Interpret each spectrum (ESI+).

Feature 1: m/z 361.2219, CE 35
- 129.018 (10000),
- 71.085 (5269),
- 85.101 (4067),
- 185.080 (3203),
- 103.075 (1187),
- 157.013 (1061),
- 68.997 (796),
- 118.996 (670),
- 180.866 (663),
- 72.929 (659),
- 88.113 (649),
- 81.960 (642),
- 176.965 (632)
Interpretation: Tentatively Tributyl citrate, CCCCOC(=O)CC(O)(CC(=O)OCCCC)C(=O)OCCCC (C18H32O7, [M+H]+). Estimated probability 0.55. The spectrum may be mixed. Retention 100 s.
Annotated peaks: 68.997 C3HO2+; 71.085 C5H11+; 85.101 C6H13+; 103.075 C5H11O2+; 118.996 C3H3O5+; 129.018 C5H5O4+; 157.013 C6H5O5+; 185.080 C9H13O4+
Structure candidates for C18H32O7 [M+H]+, most likely first: Tributyl citrate, CCCCOC(=O)CC(O)(CC(=O)OCCCC)C(=O)OCCCC: 55%; CCCCCCCCOC(=O)CC(O)(CC(=O)OCCCC)C(=O)O: 17%; 2-(2-dodecoxy-2-oxoethyl)-2-hydroxybutanedioic acid, CCCCCCCCCCCCOC(=O)CC(O)(CC(=O)O)C(=O)O: 7%; tris(2-methylpropyl) 2-hydroxypropane-1,2,3-tricarboxylate, CC(C)COC(=O)CC(O)(CC(=O)OCC(C)C)C(=O)OCC(C)C: 6%; other: 15%

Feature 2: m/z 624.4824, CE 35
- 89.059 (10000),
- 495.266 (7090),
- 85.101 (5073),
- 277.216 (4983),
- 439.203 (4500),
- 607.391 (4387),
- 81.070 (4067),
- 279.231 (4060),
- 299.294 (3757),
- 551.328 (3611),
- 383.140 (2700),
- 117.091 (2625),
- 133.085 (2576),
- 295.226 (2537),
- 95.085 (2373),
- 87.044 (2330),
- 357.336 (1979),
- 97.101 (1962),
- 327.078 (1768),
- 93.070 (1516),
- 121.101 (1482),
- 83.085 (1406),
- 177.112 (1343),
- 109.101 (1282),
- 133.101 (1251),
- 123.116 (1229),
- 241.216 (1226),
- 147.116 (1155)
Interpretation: Ion C36H66NO7+, likely [M+NH4]+ of C36H62O7; structure open. A better scan would help confirm this. Estimated probability 0.87. The spectrum may be mixed. Retention 101 s.
Annotated peaks: 81.070 C6H9+; 83.085 C6H11+; 85.101 C6H13+; 87.044 C4H7O2+; 93.070 C7H9+; 95.085 C7H11+; 97.101 C7H13+; 109.101 C8H13+; 117.091 C6H13O2+; 121.101 C9H13+; 123.116 C9H15+; 133.101 C10H13+; 147.116 C11H15+; 241.216 C15H29O2+; 277.216 C18H29O2+; 279.231 C18H31O2+; 295.226 C18H31O3+; 299.294 C19H39O2+; 357.336 C22H45O3+

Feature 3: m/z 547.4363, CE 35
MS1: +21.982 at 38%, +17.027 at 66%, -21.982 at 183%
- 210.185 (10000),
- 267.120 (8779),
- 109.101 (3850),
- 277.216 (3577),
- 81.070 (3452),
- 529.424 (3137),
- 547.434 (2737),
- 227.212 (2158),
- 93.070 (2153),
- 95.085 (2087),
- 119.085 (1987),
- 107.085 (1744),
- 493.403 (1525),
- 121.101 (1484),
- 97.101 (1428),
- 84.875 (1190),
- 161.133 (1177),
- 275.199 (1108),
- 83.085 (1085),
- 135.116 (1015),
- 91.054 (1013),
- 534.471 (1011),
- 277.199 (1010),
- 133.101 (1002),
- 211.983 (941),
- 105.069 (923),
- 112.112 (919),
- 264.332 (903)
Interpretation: Losses from the precursor: H2O to 529.424, 3 H2O to 493.403. Formula: undetermined. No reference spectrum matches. Retention 103 s.

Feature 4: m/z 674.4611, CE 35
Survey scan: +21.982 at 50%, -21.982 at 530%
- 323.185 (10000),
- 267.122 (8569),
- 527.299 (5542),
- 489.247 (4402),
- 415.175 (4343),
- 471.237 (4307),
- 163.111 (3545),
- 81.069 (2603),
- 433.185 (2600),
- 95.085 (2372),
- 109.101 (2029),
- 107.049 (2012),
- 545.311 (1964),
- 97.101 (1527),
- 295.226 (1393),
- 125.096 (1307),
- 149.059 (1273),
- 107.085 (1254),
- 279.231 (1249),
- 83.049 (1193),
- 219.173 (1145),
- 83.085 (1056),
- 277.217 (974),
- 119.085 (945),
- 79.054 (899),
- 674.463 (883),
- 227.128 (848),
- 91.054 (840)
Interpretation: Tentatively CC(C)(C)c1cc(CCC(=O)OCC(CO)(CO)COC(=O)CCc2cc(C(C)(C)C)c(O)c(C(C)(C)C)c2)cc(C(C)(C)C)c1O (C39H60O8, [M+NH4]+). Estimated probability 0.54. Retention 103 s.
Annotated peaks: 79.054 C6H7+; 81.069 C6H9+; 83.049 C5H7O+; 83.085 C6H11+; 91.054 C7H7+; 95.085 C7H11+; 97.101 C7H13+; 107.049 C7H7O+; 107.085 C8H11+; 109.101 C8H13+; 119.085 C9H11+; 125.096 C8H13O+; 149.059 C9H9O2+; 163.111 C11H15O+; 219.173 C15H23O+; 227.128 C12H19O4+; 267.122 C14H19O5+; 279.231 C18H31O2+; 295.226 C18H31O3+; 323.185 C18H27O5+; 433.185 C23H29O8+; 489.247 C27H37O8+; 674.463 C39H64NO8+ precursor
Structure candidates for C39H60O8 [M+NH4]+, most likely first: CC(C)(C)c1cc(CCC(=O)OCC(CO)(CO)COC(=O)CCc2cc(C(C)(C)C)c(O)c(C(C)(C)C)c2)cc(C(C)(C)C)c1O: 54%; other: 46%

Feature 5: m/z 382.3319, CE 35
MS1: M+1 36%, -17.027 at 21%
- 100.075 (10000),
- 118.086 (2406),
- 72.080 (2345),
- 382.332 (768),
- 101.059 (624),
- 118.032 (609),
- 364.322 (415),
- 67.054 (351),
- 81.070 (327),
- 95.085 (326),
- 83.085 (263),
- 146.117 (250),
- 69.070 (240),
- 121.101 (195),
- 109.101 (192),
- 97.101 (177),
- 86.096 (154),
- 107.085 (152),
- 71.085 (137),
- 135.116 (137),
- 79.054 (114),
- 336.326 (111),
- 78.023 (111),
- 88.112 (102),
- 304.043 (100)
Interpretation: A weak lead: FA 18:1 amide of valine, C23H43NO3, [M+H]+. Estimated probability 0.55. Retention 104 s.
Annotated peaks: 72.080 C4H10N+; 100.075 C5H10NO+; 101.059 C5H9O2+; 118.086 C5H12NO2+; 382.332 C23H44NO3+ precursor

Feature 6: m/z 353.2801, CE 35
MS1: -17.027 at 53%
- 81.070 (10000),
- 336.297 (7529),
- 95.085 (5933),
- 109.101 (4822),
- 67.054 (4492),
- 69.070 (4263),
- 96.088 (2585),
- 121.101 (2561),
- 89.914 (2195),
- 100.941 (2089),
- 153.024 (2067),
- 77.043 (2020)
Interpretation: Formula: undetermined. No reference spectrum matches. Retention 104 s.

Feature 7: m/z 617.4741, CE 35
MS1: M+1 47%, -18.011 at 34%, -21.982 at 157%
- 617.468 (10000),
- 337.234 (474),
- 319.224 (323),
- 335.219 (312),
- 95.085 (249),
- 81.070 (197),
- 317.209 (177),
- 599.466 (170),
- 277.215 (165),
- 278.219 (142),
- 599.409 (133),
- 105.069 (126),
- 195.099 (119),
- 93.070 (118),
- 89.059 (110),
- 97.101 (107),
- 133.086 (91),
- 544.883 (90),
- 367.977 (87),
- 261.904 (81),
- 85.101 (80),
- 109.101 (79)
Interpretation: Formula: undetermined. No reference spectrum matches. Retention 105 s.

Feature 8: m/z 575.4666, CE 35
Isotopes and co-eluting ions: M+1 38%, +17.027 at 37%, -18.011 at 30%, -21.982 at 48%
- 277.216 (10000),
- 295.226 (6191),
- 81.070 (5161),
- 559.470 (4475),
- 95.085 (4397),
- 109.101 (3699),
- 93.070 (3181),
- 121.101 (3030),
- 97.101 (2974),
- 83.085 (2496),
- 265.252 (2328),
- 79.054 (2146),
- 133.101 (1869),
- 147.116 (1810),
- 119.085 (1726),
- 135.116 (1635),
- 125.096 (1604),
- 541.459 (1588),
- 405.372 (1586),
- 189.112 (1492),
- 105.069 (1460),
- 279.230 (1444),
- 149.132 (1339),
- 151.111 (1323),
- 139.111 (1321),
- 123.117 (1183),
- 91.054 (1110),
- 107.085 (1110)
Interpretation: Tentative composition C36H63O5+. Estimated probability 0.78. Retention 105 s.
Annotated peaks: 79.054 C6H7+; 81.070 C6H9+; 83.085 C6H11+; 91.054 C7H7+; 93.070 C7H9+; 95.085 C7H11+; 97.101 C7H13+; 105.069 C8H9+; 107.085 C8H11+; 109.101 C8H13+; 119.085 C9H11+; 121.101 C9H13+; 123.117 C9H15+; 125.096 C8H13O+; 133.101 C10H13+; 135.116 C10H15+; 139.111 C9H15O+; 147.116 C11H15+; 149.132 C11H17+; 151.111 C10H15O+; 189.112 C9H17O4+; 265.252 C18H33O+; 277.216 C18H29O2+; 279.230 C18H31O2+; 295.226 C18H31O3+; 405.372 C27H49O2+

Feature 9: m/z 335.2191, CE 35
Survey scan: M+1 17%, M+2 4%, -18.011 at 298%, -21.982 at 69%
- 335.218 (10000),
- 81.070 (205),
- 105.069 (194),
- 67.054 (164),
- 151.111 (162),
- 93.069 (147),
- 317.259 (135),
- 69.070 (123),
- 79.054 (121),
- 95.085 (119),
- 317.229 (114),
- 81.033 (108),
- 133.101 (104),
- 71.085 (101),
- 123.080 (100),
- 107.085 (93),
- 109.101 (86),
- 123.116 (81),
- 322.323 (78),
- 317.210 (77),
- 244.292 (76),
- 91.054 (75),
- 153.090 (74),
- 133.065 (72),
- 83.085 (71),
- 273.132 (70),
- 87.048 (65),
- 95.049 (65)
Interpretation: Ion C18H32NaO4+, likely [M+Na]+ of C18H32O4; structure open. This ion alone may not settle the call. Estimated probability 0.81. Retention 105 s.
Annotated peaks: 67.054 C5H7+; 69.070 C5H9+; 71.085 C5H11+; 79.054 C6H7+; 81.033 C5H5O+; 81.070 C6H9+; 83.085 C6H11+; 91.054 C7H7+; 93.069 C7H9+; 95.049 C6H7O+; 95.085 C7H11+; 105.069 C8H9+; 107.085 C8H11+; 109.101 C8H13+; 123.080 C8H11O+; 123.116 C9H15+; 133.065 C9H9O+; 133.101 C10H13+; 151.111 C10H15O+; 153.090 C9H13O2+; 335.218 C18H32NaO4+ precursor

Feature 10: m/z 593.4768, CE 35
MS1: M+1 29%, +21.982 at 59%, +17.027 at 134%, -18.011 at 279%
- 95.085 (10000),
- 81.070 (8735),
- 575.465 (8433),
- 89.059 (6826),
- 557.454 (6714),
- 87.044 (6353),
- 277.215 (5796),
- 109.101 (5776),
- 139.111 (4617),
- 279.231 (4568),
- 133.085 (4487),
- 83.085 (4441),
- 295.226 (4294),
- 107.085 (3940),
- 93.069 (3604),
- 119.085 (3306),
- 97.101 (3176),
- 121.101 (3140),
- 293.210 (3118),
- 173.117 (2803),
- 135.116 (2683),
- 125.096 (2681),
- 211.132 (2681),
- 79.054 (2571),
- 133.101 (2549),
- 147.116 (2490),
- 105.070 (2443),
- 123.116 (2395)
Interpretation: Tentative composition C36H65O6+. Estimated probability 0.78. Retention 106 s.
Annotated peaks: 79.054 C6H7+; 81.070 C6H9+; 83.085 C6H11+; 87.044 C4H7O2+; 93.069 C7H9+; 95.085 C7H11+; 97.101 C7H13+; 105.070 C8H9+; 107.085 C8H11+; 109.101 C8H13+; 119.085 C9H11+; 121.101 C9H13+; 123.116 C9H15+; 125.096 C8H13O+; 133.101 C10H13+; 135.116 C10H15+; 139.111 C9H15O+; 147.116 C11H15+; 173.117 C9H17O3+; 211.132 C12H19O3+; 277.215 C18H29O2+; 279.231 C18H31O2+; 293.210 C18H29O3+; 295.226 C18H31O3+; 557.454 C36H61O4+ loss of 2 H2O; 575.465 C36H63O5+ loss of H2O

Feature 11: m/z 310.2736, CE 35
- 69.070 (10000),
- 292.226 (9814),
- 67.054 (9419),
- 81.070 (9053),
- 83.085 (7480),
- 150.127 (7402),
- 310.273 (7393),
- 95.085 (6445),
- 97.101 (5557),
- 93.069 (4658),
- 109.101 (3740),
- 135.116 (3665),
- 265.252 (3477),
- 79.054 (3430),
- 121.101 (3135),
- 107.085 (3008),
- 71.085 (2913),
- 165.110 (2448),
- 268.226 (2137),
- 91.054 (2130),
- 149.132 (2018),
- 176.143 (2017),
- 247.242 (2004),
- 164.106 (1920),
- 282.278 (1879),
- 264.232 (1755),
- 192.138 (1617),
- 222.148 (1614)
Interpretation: Tentative composition C19H36NO2+. Estimated probability 0.81. The spectrum may be mixed. Retention 106 s.
Annotated peaks: 67.054 C5H7+; 69.070 C5H9+; 71.085 C5H11+; 79.054 C6H7+; 81.070 C6H9+; 83.085 C6H11+; 91.054 C7H7+; 93.069 C7H9+; 95.085 C7H11+; 97.101 C7H13+; 107.085 C8H11+; 109.101 C8H13+; 121.101 C9H13+; 135.116 C10H15+; 149.132 C11H17+; 150.127 C10H16N+; 164.106 C10H14NO+; 247.242 C18H31+ loss of CH5NO2; 264.232 C17H30NO+ loss of C2H6O; 265.252 C18H33O+ loss of CH3NO; 268.226 C16H30NO2+ loss of C3H6; 282.278 C18H36NO+ loss of CO; 310.273 C19H36NO2+ precursor

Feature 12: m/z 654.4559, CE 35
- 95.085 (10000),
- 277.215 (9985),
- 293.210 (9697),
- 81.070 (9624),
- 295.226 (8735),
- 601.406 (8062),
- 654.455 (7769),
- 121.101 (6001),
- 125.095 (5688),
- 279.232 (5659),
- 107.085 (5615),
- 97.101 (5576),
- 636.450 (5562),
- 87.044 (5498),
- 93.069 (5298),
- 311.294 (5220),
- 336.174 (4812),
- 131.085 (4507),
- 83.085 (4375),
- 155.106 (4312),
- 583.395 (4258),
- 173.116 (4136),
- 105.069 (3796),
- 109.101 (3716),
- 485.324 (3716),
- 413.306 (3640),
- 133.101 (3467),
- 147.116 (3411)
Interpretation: Tentative composition C36H64NO9+. Estimated probability 0.63. Retention 109 s.
Annotated peaks: 81.070 C6H9+; 83.085 C6H11+; 87.044 C4H7O2+; 93.069 C7H9+; 95.085 C7H11+; 97.101 C7H13+; 105.069 C8H9+; 107.085 C8H11+; 109.101 C8H13+; 121.101 C9H13+; 125.095 C8H13O+; 131.085 C10H11+; 133.101 C10H13+; 147.116 C11H15+; 155.106 C9H15O2+; 173.116 C9H17O3+; 277.215 C18H29O2+; 293.210 C18H29O3+; 295.226 C18H31O3+; 311.294 C20H39O2+; 336.174 C25H22N+; 583.395 C36H55O6+ loss of H9NO3; 601.406 C36H57O7+ loss of 2 H2O + NH3; 654.455 C36H64NO9+ precursor

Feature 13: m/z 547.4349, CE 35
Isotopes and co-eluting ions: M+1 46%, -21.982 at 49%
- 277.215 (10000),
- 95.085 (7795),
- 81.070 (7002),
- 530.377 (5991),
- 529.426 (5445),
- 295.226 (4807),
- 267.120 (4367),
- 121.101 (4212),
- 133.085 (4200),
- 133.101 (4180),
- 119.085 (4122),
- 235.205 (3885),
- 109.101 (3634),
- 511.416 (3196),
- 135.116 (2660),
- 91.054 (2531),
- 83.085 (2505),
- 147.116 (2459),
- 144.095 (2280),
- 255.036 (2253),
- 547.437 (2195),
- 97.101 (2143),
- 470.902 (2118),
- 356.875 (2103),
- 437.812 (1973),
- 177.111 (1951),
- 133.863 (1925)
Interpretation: Tentative composition C34H59O5+. Estimated probability 0.55. Retention 110 s.
Annotated peaks: 81.070 C6H9+; 83.085 C6H11+; 91.054 C7H7+; 95.085 C7H11+; 97.101 C7H13+; 109.101 C8H13+; 119.085 C9H11+; 121.101 C9H13+; 133.101 C10H13+; 135.116 C10H15+; 147.116 C11H15+; 235.205 C16H27O+; 277.215 C18H29O2+; 295.226 C18H31O3+; 547.437 C34H59O5+ precursor

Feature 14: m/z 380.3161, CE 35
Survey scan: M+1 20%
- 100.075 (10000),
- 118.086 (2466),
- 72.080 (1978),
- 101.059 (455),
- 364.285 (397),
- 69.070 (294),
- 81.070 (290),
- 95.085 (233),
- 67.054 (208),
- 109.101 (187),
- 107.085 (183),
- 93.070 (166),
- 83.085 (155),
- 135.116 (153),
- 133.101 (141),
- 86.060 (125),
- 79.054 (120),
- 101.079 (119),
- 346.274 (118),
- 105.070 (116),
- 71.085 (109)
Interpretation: A weak lead: FA 18:2 amide of valine, C23H41NO3, [M+H]+. Estimated probability 0.53. Retention 111 s.
Annotated peaks: 72.080 C4H10N+; 100.075 C5H10NO+; 101.059 C5H9O2+; 118.086 C5H12NO2+

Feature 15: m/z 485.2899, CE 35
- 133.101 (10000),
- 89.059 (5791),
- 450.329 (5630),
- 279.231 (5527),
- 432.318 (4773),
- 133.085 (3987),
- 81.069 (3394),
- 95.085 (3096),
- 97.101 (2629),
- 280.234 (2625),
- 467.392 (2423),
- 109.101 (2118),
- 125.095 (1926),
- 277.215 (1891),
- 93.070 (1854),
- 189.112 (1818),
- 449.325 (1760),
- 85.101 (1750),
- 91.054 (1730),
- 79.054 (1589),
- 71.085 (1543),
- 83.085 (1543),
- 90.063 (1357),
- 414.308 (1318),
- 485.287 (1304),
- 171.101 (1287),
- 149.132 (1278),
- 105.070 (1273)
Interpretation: Tentatively CCCc1ccc(C2OC(C(O)CO)C3OC(c4ccc(CCC)cc4)OC(CCC)C3O2)cc1 (C29H40O6, [M+H]+). A better scan would help confirm this. Estimated probability 0.55. Retention 111 s.
Annotated peaks: 71.085 C5H11+; 79.054 C6H7+; 81.069 C6H9+; 83.085 C6H11+; 85.101 C6H13+; 91.054 C7H7+; 93.070 C7H9+; 95.085 C7H11+; 97.101 C7H13+; 105.070 C8H9+; 109.101 C8H13+; 125.095 C8H13O+; 133.101 C10H13+; 149.132 C11H17+; 171.101 C9H15O3+; 189.112 C9H17O4+; 277.215 C18H29O2+; 279.231 C18H31O2+; 485.287 C29H41O6+ precursor
Structure candidates for C29H40O6 [M+H]+, most likely first: CCCc1ccc(C2OC(C(O)CO)C3OC(c4ccc(CCC)cc4)OC(CCC)C3O2)cc1: 55%; other: 45%

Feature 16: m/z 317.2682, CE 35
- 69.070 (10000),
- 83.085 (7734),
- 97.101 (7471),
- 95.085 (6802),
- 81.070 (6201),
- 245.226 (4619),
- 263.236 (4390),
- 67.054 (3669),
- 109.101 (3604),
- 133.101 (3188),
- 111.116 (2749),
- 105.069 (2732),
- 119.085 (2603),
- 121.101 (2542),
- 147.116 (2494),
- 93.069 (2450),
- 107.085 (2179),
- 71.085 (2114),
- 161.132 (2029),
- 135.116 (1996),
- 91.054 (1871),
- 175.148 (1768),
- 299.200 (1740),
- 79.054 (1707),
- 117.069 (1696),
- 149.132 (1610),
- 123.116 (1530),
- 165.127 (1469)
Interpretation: [M+H]+ of C18H36O4; probably 9,10-Dihydroxystearic acid, CCCCCCCCC(O)C(O)CCCCCCCC(=O)O or a near isomer. Estimated probability 0.83. The spectrum may be mixed. Retention 111 s.
Annotated peaks: 67.054 C5H7+; 69.070 C5H9+; 71.085 C5H11+; 79.054 C6H7+; 81.070 C6H9+; 83.085 C6H11+; 91.054 C7H7+; 93.069 C7H9+; 95.085 C7H11+; 97.101 C7H13+; 105.069 C8H9+; 107.085 C8H11+; 109.101 C8H13+; 111.116 C8H15+; 117.069 C9H9+; 119.085 C9H11+; 121.101 C9H13+; 123.116 C9H15+; 133.101 C10H13+; 135.116 C10H15+; 147.116 C11H15+; 149.132 C11H17+; 161.132 C12H17+; 165.127 C11H17O+; 245.226 C18H29+ loss of H8O4; 263.236 C18H31O+ loss of 3 H2O

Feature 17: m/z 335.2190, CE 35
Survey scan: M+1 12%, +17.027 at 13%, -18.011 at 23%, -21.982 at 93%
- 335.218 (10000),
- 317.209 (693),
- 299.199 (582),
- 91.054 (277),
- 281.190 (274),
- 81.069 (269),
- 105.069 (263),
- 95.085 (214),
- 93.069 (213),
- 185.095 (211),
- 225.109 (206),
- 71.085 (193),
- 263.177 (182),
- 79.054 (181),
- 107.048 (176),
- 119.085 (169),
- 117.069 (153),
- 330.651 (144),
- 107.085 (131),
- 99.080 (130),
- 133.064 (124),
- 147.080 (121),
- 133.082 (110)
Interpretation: The ion is C18H32NaO4+. This ion alone may not settle the call. Estimated probability 0.98. Retention 111 s.
Annotated peaks: 71.085 C5H11+; 79.054 C6H7+; 81.069 C6H9+; 91.054 C7H7+; 93.069 C7H9+; 95.085 C7H11+; 99.080 C6H11O+; 105.069 C8H9+; 107.048 C7H7O+; 107.085 C8H11+; 117.069 C9H9+; 119.085 C9H11+; 133.064 C9H9O+; 147.080 C10H11O+; 225.109 C10H18NaO4+; 335.218 C18H32NaO4+ precursor

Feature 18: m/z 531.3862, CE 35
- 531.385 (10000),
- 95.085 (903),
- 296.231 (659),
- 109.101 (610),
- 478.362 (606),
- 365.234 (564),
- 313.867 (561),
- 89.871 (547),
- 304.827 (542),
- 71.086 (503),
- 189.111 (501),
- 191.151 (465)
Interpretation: Tentatively CCCCCCCCCCCCCOCCOCCOCCOCCOCCOCCOCCO or a related isomer (C27H56O8, [M+Na]+). Class: Organooxygen compounds. This ion alone may not settle the call. Estimated probability 0.61. Retention 112 s.
Annotated peaks: 71.086 C5H11+; 95.085 C7H11+; 109.101 C8H13+; 189.111 C9H17O4+; 531.385 C27H56NaO8+ precursor

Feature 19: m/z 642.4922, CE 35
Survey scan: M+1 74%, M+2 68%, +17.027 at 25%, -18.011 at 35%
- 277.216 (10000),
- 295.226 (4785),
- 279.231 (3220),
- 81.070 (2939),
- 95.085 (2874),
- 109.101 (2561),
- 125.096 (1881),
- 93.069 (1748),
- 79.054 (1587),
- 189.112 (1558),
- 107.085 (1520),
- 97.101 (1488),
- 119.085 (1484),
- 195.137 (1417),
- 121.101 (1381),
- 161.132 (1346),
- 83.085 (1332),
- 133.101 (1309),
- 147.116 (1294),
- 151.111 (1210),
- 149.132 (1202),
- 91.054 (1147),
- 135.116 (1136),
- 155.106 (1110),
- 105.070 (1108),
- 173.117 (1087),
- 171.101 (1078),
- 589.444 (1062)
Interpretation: Ion C36H68NO8+, likely [M+NH4]+ of C36H64O8; structure open. Estimated probability 0.81. Retention 112 s.
Annotated peaks: 79.054 C6H7+; 81.070 C6H9+; 83.085 C6H11+; 91.054 C7H7+; 93.069 C7H9+; 95.085 C7H11+; 97.101 C7H13+; 105.070 C8H9+; 107.085 C8H11+; 109.101 C8H13+; 119.085 C9H11+; 121.101 C9H13+; 125.096 C8H13O+; 133.101 C10H13+; 135.116 C10H15+; 147.116 C11H15+; 149.132 C11H17+; 151.111 C10H15O+; 155.106 C9H15O2+; 161.132 C12H17+; 171.101 C9H15O3+; 173.117 C9H17O3+; 189.112 C9H17O4+; 195.137 C12H19O2+; 277.216 C18H29O2+; 279.231 C18H31O2+; 295.226 C18H31O3+; 589.444 C36H61O6+ loss of 2 H2O + NH3

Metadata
Organism: Homo sapiens
Acquired on: Obitrap ID-X Tribrid
Clinical group: deceased body donor
Method: HILIC, positive ESI, metabolomics
Material: tibial bone
Decomposition stage: Skeletonised
Time: 872 days post-mortem
Dataset: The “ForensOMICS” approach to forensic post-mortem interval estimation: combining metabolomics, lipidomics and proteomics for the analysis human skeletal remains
